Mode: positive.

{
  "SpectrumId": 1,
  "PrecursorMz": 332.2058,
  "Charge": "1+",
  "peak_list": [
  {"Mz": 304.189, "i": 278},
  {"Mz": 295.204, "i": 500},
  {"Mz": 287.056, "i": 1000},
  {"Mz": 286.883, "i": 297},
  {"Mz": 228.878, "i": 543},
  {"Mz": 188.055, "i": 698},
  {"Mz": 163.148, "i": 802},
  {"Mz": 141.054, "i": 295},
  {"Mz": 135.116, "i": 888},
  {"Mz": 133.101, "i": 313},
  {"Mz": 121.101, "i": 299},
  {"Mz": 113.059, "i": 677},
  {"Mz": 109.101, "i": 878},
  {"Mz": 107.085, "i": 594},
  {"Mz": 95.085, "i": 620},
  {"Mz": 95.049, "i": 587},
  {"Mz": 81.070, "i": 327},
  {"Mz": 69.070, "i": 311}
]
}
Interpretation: Ion formula probably C16H30NO6+. The call may need more than this one scan. Estimated probability 0.64. Eluted at 522 s.
Peak assignments: 188.055 = C7H10NO5+; 163.148 = C12H19+; 141.054 = C7H9O3+; 135.116 = C10H15+; 133.101 = C10H13+; 121.101 = C9H13+; 113.059 = C6H9O2+; 109.101 = C8H13+; 107.085 = C8H11+; 95.085 = C7H11+; 95.049 = C6H7O+; 81.070 = C6H9+; 69.070 = C5H9+

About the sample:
Instrument: Q Exactive
Study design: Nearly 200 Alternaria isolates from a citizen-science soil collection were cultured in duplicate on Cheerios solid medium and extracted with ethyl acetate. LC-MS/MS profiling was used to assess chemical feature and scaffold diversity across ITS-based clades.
Run type: pooled QC
Method: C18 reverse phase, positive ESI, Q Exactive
Dataset: Chemical and Genetic Fungal Diversity
